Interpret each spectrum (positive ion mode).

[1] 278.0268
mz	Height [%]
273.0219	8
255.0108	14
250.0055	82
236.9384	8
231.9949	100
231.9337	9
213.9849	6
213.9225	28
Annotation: Reads as metal adduct ion. Estimated probability 0.59. RT 0.5 min.

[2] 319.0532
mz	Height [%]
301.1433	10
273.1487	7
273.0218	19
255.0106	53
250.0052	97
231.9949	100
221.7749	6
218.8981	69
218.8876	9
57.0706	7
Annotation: Reads as inorganic or metal-containing ion. This scan alone may not settle the call. Estimated probability 0.74. RT 0.5 min.

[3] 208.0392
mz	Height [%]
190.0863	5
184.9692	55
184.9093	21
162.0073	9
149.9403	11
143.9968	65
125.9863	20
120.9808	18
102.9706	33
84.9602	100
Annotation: Reads as calcium adduct ion (CaC7H10N3O2+). Estimated probability 0.66. RT 0.5 min.

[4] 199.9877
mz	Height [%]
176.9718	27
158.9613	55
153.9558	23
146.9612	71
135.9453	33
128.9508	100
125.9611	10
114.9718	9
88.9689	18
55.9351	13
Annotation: Reads as inorganic or metal-containing ion. Estimated probability 0.80. RT 0.5 min.

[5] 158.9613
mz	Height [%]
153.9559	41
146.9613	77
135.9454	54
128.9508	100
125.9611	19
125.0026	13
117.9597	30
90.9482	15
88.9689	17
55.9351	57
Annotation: Reads as inorganic or metal-containing ion. Estimated probability 0.80. RT 0.5 min.

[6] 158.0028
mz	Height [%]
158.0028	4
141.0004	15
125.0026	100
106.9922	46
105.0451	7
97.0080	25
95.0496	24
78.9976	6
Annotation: No formula scored well. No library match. RT 0.5 min.

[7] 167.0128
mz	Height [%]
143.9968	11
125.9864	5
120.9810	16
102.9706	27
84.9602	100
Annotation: Reads as inorganic or metal-containing ion. Estimated probability 0.80. RT 0.5 min.

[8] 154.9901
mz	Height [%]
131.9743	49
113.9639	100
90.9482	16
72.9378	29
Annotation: Reads as inorganic or metal-containing ion. Estimated probability 0.80. RT 0.6 min.

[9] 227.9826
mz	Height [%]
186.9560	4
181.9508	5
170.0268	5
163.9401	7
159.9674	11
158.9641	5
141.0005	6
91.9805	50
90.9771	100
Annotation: Reads as inorganic or metal-containing ion. Estimated probability 0.80. RT 0.6 min.

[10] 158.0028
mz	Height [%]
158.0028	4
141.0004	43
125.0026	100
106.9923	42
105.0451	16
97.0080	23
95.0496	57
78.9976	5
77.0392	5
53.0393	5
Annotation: By mass alone: 77.0392 C6H5+. No formula scored well. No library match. RT 0.6 min.

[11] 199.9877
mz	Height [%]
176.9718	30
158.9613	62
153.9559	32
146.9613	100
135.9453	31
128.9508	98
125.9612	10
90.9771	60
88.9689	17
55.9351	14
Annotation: Reads as inorganic or metal-containing ion. Estimated probability 0.80. RT 0.6 min.

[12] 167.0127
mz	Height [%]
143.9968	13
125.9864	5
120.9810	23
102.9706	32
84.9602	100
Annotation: Reads as inorganic or metal-containing ion. Estimated probability 0.80. RT 0.6 min.

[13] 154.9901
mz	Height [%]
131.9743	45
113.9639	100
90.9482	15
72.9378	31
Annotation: Reads as inorganic or metal-containing ion. Estimated probability 0.80. RT 0.7 min.

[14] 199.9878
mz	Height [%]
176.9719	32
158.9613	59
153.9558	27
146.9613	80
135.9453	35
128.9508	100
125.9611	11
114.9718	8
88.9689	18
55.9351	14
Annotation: Reads as inorganic or metal-containing ion. Estimated probability 0.80. RT 0.7 min.

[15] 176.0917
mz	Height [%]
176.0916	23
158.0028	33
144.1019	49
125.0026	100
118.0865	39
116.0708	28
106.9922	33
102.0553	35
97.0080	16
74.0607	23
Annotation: C7H14NO4+; most likely C7H13NO4 as [M+H]+. No structure assigned. RT 0.7 min.

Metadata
Species named by the depositors: Synechococcus and Environmental
Instrument: Q-Exactive HF
Preparation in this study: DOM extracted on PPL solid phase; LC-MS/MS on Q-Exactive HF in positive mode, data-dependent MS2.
Method: Q-Exactive HF, positive mode, MS2
Title: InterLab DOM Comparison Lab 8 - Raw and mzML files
